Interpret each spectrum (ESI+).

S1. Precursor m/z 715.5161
81.0704 (153) <C6H9+>
83.0860 (96) <C6H11+>
85.0652 (64) <C5H9O+>
87.0454 (89)
89.0601 (179) <C4H9O2+>
93.0713 (103)
95.0859 (170) <C7H11+>
97.0652 (72) <C6H9O+>
97.1015 (107) <C7H13+>
99.0446 (82) <C5H7O2+>
99.0818 (110)
105.0701 (74) <C8H9+>
107.0858 (191) <C8H11+>
109.1014 (124) <C8H13+>
111.0807 (76) <C7H11O+>
115.0754 (280) <C6H11O2+>
117.0911 (999) <C6H13O2+>
118.0947 (84)
119.0871 (77)
121.1013 (124) <C9H13+>
123.0807 (104) <C8H11O+>
125.0961 (220) <C8H13O+>
133.0858 (127) <C6H13O3+>
133.1028 (77)
135.0806 (76) <C9H11O+>
149.0957 (98) <C10H13O+>
153.0912 (69) <C9H13O2+>
163.1139 (72)
175.1327 (351) <C9H19O3+>
189.1145 (126)
199.1355 (78)
225.1845 (345) <C14H25O2+>
227.1275 (199) <C12H19O4+>
233.1782 (97)
241.1833 (64)
447.3465 (120)
What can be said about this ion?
Tentatively PPG (12), CC(O)COC(C)COC(C)COC(C)COC(C)COC(C)COC(C)COC(C)COC(C)COC(C)COC(C)COC(C)CO (C36H74O13, [M+H]+). This scan alone may not settle the call. tR 5.0 min.
Possible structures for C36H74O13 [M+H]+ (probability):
PPG (12), CC(O)COC(C)COC(C)COC(C)COC(C)COC(C)COC(C)COC(C)COC(C)COC(C)COC(C)COC(C)CO 57%
none of these 43%

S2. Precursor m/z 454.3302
81.0704 (75) <C6H9+>
83.0859 (43) <C6H11+>
87.0446 (50) <C4H7O2+>
89.0602 (117)
91.0546 (37)
93.0703 (70) <C7H9+>
95.0495 (37)
95.0860 (83) <C7H11+>
97.0652 (33)
102.1281 (165)
105.0712 (48)
107.0858 (74) <C8H11+>
109.0650 (37)
109.1014 (72) <C8H13+>
111.0806 (34)
119.0856 (88) <C9H11+>
121.1012 (95) <C9H13+>
123.0806 (37)
125.0962 (37)
133.0860 (77)
133.1012 (83) <C10H13+>
135.0806 (37)
135.1169 (44) <C10H15+>
145.1011 (39)
147.1167 (115) <C11H15+>
175.1115 (90) <C12H15O+>
199.1688 (86) <C12H23O2+>
239.1482 (36)
269.1534 (176) <C18H21O2+>
270.1566 (44)
297.1484 (117) <C19H21O3+>
337.2163 (73) <C23H29O2+>
353.2107 (999) <C23H29O3+>
354.2140 (287)
355.2264 (44) <C23H31O3+>
447.3453 (40)
What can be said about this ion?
Tentative composition C29H44NO3+. tR 4.9 min.

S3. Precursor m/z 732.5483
81.0704 (35)
83.0861 (19)
87.0445 (33)
89.0601 (34)
93.0703 (20)
95.0860 (29)
97.0652 (36)
97.1016 (30)
99.0808 (66) <C6H11O+>
101.0964 (47) <C6H13O+>
107.0856 (35)
109.0650 (20)
109.1015 (27)
111.0804 (18)
115.0756 (192) <C6H11O2+>
117.0912 (999) <C6H13O2+>
118.0945 (74)
119.0854 (19)
121.1009 (18)
123.0810 (18)
125.0960 (60) <C8H13O+>
133.0861 (26)
133.1010 (19)
135.0803 (21)
157.1218 (27)
173.1169 (19)
175.1327 (417) <C9H19O3+>
176.1359 (44)
189.1120 (39)
227.1273 (56) <C12H19O4+>
233.1744 (165) <C12H25O4+>
234.1772 (19)
291.2177 (36)
369.2271 (21)
447.3464 (65)
448.3503 (19)
Best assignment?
Tentatively PPG (12), CC(O)COC(C)COC(C)COC(C)COC(C)COC(C)COC(C)COC(C)COC(C)COC(C)COC(C)COC(C)CO (C36H74O13, [M+NH4]+). Likely class: Organooxygen compounds. tR 5.0 min.
Possible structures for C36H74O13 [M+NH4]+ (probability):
PPG (12), CC(O)COC(C)COC(C)COC(C)COC(C)COC(C)COC(C)COC(C)COC(C)COC(C)COC(C)COC(C)CO 70%
OCCCOCCCOCCCOCCCOCCCOCCCOCCCOCCCOCCCOCCCOCCCOCCCO 5%
none of these 25%

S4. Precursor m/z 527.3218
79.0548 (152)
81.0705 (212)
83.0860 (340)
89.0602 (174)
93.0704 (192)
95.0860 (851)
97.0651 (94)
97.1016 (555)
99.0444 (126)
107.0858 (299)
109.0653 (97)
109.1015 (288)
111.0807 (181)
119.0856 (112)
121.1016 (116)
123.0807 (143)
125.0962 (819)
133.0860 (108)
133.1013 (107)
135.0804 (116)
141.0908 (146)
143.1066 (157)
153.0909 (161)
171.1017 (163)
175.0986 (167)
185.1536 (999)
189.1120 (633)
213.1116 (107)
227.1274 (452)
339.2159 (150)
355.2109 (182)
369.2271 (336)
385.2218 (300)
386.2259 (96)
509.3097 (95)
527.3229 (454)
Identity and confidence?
Formula candidates: C28H47O9+ (score 0.81, explains 96%). Under C28H47O9+: fragment formulas: 509.3097 C28H45O8+, 385.2218 C20H33O7+, 369.2271 C20H33O6+, 355.2109 C19H31O6+, 339.2159 C19H31O5+, 227.1274 C12H19O4+, 213.1116 C11H17O4+, 189.1120 C9H17O4+, 185.1536 C11H21O2+, 171.1017 C9H15O3+, 153.0909 C9H13O2+, 143.1066 C8H15O2+, 141.0908 C8H13O2+, 135.0804 C9H11O+, 133.1013 C10H13+, 133.0860 C6H13O3+, 125.0962 C8H13O+, 123.0807 C8H11O+, 121.1016 C9H13+, 119.0856 C9H11+, 111.0807 C7H11O+, 109.1015 C8H13+, 109.0653 C7H9O+, 107.0858 C8H11+, 99.0444 C5H7O2+, 97.1016 C7H13+, 97.0651 C6H9O+, 95.0860 C7H11+, 93.0704 C7H9+, 89.0602 C4H9O2+, 83.0860 C6H11+, 81.0705 C6H9+, 79.0548 C6H7+. tR 4.9 min.

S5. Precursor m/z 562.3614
81.0704 (250) <C6H9+>
83.0860 (421) <C6H11+>
93.0703 (190) <C7H9+>
95.0860 (900) <C7H11+>
97.1016 (654) <C7H13+>
107.0857 (328) <C8H11+>
109.1015 (448) <C8H13+>
111.0807 (199) <C7H11O+>
119.0857 (142) <C9H11+>
123.0806 (168) <C8H11O+>
125.0962 (999) <C8H13O+>
135.0804 (167) <C9H11O+>
141.0909 (155) <C8H13O2+>
143.1065 (194) <C8H15O2+>
153.0909 (169) <C9H13O2+>
159.1030 (150)
171.1032 (156)
173.1186 (133)
175.0966 (254) <C8H15O4+>
189.1120 (818) <C9H17O4+>
199.1324 (186) <C11H19O3+>
213.1118 (263) <C11H17O4+>
215.1271 (178) <C11H19O4+>
227.1274 (863) <C12H19O4+>
229.1423 (127)
245.1376 (235) <C12H21O5+>
355.2111 (321) <C19H31O6+>
357.2275 (295) <C19H33O6+>
369.2268 (512) <C20H33O6+>
370.2303 (142)
385.2218 (721) <C20H33O7+>
386.2252 (168)
387.2371 (246) <C20H35O7+>
399.2377 (191) <C21H35O7+>
527.3206 (739) <C28H47O9+>
528.3242 (255)
What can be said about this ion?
Tentative composition C28H52NO10+. tR 4.9 min.

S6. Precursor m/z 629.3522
79.0548 (174) <C6H7+>
81.0704 (282) <C6H9+>
83.0497 (152) <C5H7O+>
83.0860 (263) <C6H11+>
89.0602 (176) <C4H9O2+>
93.0704 (232) <C7H9+>
95.0859 (316) <C7H11+>
97.1016 (676) <C7H13+>
107.0858 (394) <C8H11+>
109.1015 (233) <C8H13+>
111.0808 (156) <C7H11O+>
119.0856 (200) <C9H11+>
121.1014 (165) <C9H13+>
123.0805 (156) <C8H11O+>
125.0962 (985) <C8H13O+>
133.0862 (149) <C6H13O3+>
133.1012 (333) <C10H13+>
135.0803 (180) <C9H11O+>
143.1066 (165) <C8H15O2+>
151.1119 (190) <C10H15O+>
153.0910 (213) <C9H13O2+>
161.0959 (214) <C11H13O+>
163.1115 (147) <C11H15O+>
171.1037 (179)
179.1066 (148) <C11H15O2+>
189.0944 (160)
189.1119 (851) <C9H17O4+>
225.1112 (189) <C12H17O4+>
227.1275 (999) <C12H19O4+>
245.1419 (206)
299.1479 (153) <C15H23O6+>
369.2272 (420) <C20H33O6+>
387.2381 (292) <C20H35O7+>
441.2481 (293) <C23H37O8+>
469.2428 (306) <C24H37O9+>
611.3412 (201) <C32H51O11+>
Annotation?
Tentative composition C32H53O12+. This scan alone may not settle the call. tR 4.9 min.

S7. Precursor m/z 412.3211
81.0705 (26)
83.0860 (15)
87.0446 (13)
88.0762 (13)
89.0601 (29)
93.0702 (28)
95.0859 (34)
97.0651 (15)
97.1015 (16)
99.0444 (21)
105.0700 (21)
107.0858 (29)
109.0651 (16)
109.1015 (30)
111.0807 (15)
119.0856 (31)
121.0651 (16)
121.1013 (57) <C9H13+>
123.0805 (16)
123.1168 (15)
125.0964 (21)
133.0861 (18)
133.1011 (44) <C10H13+>
135.1170 (14)
145.1010 (14)
147.1166 (60) <C11H15+>
149.0958 (14)
151.1114 (15)
175.1116 (71) <C12H15O+>
283.1689 (999) <C19H23O2+>
284.1721 (241)
285.1760 (15)
296.2576 (21)
324.2891 (29)
339.2314 (477) <C23H31O2+>
340.2347 (153)
Which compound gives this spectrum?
Likely formula C27H38O2 ([M+NH4]+, ion C27H42NO2+). tR 4.9 min.

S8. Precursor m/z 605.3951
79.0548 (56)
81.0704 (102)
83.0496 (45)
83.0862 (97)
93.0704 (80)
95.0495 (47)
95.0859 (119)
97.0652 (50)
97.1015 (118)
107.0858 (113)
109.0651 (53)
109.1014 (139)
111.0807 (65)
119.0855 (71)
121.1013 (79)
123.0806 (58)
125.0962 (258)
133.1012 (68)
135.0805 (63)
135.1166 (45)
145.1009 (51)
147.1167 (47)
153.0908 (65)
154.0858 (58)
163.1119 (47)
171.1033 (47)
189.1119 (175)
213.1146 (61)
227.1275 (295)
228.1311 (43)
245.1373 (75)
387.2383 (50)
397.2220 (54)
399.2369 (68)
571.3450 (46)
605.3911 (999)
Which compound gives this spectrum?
Low-mass fragments fit 163.1119 C11H15O+, 147.1167 C11H15+, 145.1009 C11H13+, 135.1166 C10H15+, 135.0805 C9H11O+, 133.1012 C10H13+, 125.0962 C8H13O+, 123.0806 C8H11O+, 121.1013 C9H13+, 119.0855 C9H11+, 111.0807 C7H11O+, 109.1014 C8H13+, 109.0651 C7H9O+, 107.0858 C8H11+, 97.1015 C7H13+, 97.0652 C6H9O+, 95.0859 C7H11+, 95.0495 C6H7O+, 93.0704 C7H9+, 83.0862 C6H11+, 83.0496 C5H7O+, 81.0704 C6H9+, 79.0548 C6H7+. Formula candidates: C37H53N2O5+ (score 0.36, explains 96%). tR 5.0 min.

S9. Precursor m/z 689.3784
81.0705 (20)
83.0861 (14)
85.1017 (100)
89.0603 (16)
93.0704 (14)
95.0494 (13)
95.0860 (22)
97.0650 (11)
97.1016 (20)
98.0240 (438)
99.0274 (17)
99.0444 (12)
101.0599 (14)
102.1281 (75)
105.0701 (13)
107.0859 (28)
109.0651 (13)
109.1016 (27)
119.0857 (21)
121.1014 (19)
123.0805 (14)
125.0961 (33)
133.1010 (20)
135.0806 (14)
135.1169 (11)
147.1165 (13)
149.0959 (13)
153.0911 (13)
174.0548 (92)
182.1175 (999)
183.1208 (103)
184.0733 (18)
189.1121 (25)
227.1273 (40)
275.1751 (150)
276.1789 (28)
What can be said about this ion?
Low-mass fragments fit 102.1281 C6H16N+, 98.0240 C4H4NO2+, 85.1017 C6H13+. tR 4.9 min.

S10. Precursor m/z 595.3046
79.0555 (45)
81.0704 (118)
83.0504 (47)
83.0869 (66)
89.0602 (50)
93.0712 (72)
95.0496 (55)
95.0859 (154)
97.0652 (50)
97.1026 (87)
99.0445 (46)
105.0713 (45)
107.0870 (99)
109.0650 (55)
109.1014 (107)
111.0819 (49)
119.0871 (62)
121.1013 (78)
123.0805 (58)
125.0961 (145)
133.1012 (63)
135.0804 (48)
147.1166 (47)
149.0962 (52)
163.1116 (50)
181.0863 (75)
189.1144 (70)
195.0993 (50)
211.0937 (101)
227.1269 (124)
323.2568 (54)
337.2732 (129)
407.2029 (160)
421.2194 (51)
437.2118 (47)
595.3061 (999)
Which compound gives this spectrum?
Low-mass fragments fit 163.1116 C11H15O+, 149.0962 C10H13O+, 147.1166 C11H15+, 135.0804 C9H11O+, 133.1012 C10H13+, 125.0961 C8H13O+, 123.0805 C8H11O+, 121.1013 C9H13+, 109.1014 C8H13+, 109.0650 C7H9O+, 99.0445 C5H7O2+, 97.0652 C6H9O+, 95.0859 C7H11+, 95.0496 C6H7O+, 89.0602 C4H9O2+, 81.0704 C6H9+. Often a marker: 89.0602 (polyethylene glycol unit); isomers are possible. tR 5.0 min.

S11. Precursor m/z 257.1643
76.0399 (33)
81.0704 (18)
83.0860 (11)
85.1016 (45) <C6H13+>
95.0859 (22)
109.1013 (19)
146.0599 (11)
173.0708 (999) <C10H9N2O+>
174.0744 (121)
193.1222 (11)
257.1650 (430) <C16H21N2O+ (precursor)>
Which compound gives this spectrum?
Tentative composition C16H21N2O+. tR 5.0 min.

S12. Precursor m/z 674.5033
81.0704 (160) <C6H9+>
83.0861 (137) <C6H11+>
93.0704 (148) <C7H9+>
95.0495 (83) <C6H7O+>
95.0860 (174) <C7H11+>
97.0653 (98) <C6H9O+>
97.1016 (210) <C7H13+>
99.0809 (88) <C6H11O+>
107.0859 (215) <C8H11+>
109.1017 (146) <C8H13+>
111.0820 (85)
115.0757 (202) <C6H11O2+>
117.0912 (639) <C6H13O2+>
119.0859 (103) <C9H11+>
121.1013 (150) <C9H13+>
123.0807 (100) <C8H11O+>
125.0962 (426) <C8H13O+>
133.0861 (82) <C6H13O3+>
133.1012 (88) <C10H13+>
135.0806 (92) <C9H11O+>
149.0979 (97)
153.0929 (126)
163.1116 (161) <C11H15O+>
175.1328 (282) <C9H19O3+>
181.1221 (91) <C11H17O2+>
189.1120 (340) <C9H17O4+>
191.1092 (109)
227.1274 (999) <C12H19O4+>
233.1739 (124) <C12H25O4+>
245.1421 (189) <C15H19NO2+•>
397.2218 (189)
415.2324 (239)
453.2473 (211)
471.2589 (287)
623.3423 (179)
641.3546 (84)
Best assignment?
[M+NH4]+ of C33H68O12; a weak lead is PPG (11), CC(O)COC(C)COC(C)COC(C)COC(C)COC(C)COC(C)COC(C)COC(C)COC(C)COC(C)CO or something close to it. This scan alone may not settle the call. tR 4.9 min.
Possible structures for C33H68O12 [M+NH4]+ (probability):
PPG (11), CC(O)COC(C)COC(C)COC(C)COC(C)COC(C)COC(C)COC(C)COC(C)COC(C)COC(C)CO 32%
none of these 68%

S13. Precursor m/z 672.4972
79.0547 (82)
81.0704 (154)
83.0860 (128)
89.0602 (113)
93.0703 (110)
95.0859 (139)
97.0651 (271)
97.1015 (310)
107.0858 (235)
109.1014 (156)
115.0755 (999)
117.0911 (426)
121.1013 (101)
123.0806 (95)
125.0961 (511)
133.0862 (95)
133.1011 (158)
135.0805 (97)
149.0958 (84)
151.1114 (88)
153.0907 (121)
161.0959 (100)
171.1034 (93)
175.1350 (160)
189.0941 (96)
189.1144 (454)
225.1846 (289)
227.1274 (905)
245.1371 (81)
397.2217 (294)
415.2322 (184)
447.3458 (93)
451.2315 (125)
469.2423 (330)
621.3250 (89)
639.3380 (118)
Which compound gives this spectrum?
Formula candidates: C37H71NO7P+ (score 0.56, explains 87%); C44H66NO4+ (score 0.24, explains 82%). Top candidate: [M+H]+ of C37H70NO7P. Under C37H71NO7P+: peaks explained: 447.3458 C28H47O4+, 227.1274 C12H19O4+, 225.1846 C14H25O2+, 161.0959 C11H13O+, 153.0907 C9H13O2+, 151.1114 C10H15O+, 149.0958 C10H13O+, 135.0805 C9H11O+, 133.1011 C10H13+, 125.0961 C8H13O+, 123.0806 C8H11O+, 121.1013 C9H13+, 117.0911 C6H13O2+, 115.0755 C6H11O2+, 109.1014 C8H13+, 107.0858 C8H11+, 97.1015 C7H13+, 97.0651 C6H9O+, 95.0859 C7H11+, 93.0703 C7H9+, 83.0860 C6H11+, 81.0704 C6H9+, 79.0547 C6H7+. tR 5.0 min.

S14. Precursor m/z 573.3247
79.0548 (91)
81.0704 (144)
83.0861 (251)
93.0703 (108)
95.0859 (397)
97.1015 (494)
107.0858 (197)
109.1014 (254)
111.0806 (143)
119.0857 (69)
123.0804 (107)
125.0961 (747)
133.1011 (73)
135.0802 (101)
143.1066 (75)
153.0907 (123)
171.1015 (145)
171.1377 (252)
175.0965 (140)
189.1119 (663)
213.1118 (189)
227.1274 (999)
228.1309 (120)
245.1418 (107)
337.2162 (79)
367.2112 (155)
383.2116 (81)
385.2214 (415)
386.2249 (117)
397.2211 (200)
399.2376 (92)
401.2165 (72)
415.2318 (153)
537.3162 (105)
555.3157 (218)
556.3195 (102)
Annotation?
Neutral losses: H2O to 555.3157. Low-mass fragments fit 171.1015 C9H15O3+, 143.1066 C8H15O2+, 135.0802 C9H11O+, 133.1011 C10H13+, 125.0961 C8H13O+, 123.0804 C8H11O+, 119.0857 C9H11+, 111.0806 C7H11O+, 109.1014 C8H13+, 107.0858 C8H11+, 97.1015 C7H13+, 95.0859 C7H11+, 93.0703 C7H9+, 83.0861 C6H11+, 81.0704 C6H9+, 79.0548 C6H7+. Formula candidates: C29H49O11+ (score 0.45, explains 100%); C27H50NaO11+ (score 0.10, explains 96%). tR 5.0 min.

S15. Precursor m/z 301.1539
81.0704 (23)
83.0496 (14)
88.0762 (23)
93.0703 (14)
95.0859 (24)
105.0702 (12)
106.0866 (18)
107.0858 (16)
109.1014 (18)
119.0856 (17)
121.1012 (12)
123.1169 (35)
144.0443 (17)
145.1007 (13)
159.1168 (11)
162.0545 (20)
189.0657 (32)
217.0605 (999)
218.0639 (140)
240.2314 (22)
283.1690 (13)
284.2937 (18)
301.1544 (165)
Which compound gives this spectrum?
Formula candidates: C17H21N2O3+ (score 0.40, explains 80%). tR 5.0 min.

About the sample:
Species named by the depositors: Bike
Mass spectrometer: Q Exactive
Study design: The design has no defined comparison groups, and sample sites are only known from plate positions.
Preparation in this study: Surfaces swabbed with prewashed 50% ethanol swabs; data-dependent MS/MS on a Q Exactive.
Setting: bike and helmet surfaces
Extract: 50% ethanol swab
Material: swab of bike, helmet or lock surface
Title: Wide MS Course Human Habitat Group 1
